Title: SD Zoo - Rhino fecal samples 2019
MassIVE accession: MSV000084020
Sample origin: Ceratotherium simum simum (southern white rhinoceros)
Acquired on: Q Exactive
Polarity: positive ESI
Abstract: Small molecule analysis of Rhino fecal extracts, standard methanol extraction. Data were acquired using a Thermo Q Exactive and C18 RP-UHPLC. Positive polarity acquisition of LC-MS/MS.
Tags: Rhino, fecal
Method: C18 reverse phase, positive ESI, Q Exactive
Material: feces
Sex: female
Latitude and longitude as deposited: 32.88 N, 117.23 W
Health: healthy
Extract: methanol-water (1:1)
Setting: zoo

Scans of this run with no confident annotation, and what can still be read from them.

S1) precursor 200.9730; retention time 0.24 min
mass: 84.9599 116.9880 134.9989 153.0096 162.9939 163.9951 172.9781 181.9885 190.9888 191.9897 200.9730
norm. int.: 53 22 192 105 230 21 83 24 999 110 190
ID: Likely calcium adduct ion: CaC8H3NO3+.

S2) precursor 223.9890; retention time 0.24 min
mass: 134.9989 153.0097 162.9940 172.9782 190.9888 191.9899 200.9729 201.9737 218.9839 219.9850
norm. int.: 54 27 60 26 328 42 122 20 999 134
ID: Likely metal adduct ion.

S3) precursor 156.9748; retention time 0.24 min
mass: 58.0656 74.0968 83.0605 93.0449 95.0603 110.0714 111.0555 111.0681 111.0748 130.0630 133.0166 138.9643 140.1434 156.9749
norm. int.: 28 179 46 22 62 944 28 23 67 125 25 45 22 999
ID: Tentative composition C3H2NaO6+. May be an in-source fragment.

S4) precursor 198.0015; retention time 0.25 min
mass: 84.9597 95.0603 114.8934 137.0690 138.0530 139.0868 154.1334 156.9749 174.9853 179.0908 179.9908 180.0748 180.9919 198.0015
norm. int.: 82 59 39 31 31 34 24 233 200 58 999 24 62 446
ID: Ion C5H5NNaO6+, likely [M+Na]+ of C5H5NO6; structure open.
Chance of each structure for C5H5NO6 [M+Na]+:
  0.11 N=C(C(=O)O)C(C(=O)O)C(=O)O (in silico)
  0.04 O=C1NC(=O)C(O)(O)C(O)=C1O (in silico)
  0.85 none of these
Peaks:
  m/z 156.9749 C3H2NaO6+ loss of C2H3N
  m/z 179.9908 C5H3NNaO5+ loss of H2O
  m/z 198.0015 C5H5NNaO6+ (precursor)

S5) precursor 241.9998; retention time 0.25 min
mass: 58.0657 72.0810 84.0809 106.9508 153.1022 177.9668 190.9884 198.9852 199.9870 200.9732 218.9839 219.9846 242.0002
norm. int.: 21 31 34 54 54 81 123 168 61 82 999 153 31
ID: Likely inorganic or metal-containing ion.

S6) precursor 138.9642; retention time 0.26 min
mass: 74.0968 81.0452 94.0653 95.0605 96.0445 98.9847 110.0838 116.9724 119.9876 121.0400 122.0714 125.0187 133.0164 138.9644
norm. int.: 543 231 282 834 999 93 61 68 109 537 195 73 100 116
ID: No confident match or formula.

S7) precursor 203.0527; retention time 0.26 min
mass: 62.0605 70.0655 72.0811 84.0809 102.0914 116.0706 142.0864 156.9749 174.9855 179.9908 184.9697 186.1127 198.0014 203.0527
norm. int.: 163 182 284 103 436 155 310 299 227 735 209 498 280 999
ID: Not annotated.

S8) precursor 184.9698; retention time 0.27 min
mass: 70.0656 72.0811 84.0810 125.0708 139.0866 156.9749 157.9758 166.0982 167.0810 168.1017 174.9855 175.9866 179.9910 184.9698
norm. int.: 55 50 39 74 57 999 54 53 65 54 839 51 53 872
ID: Likely inorganic or metal-containing ion. This scan alone may not settle the call.
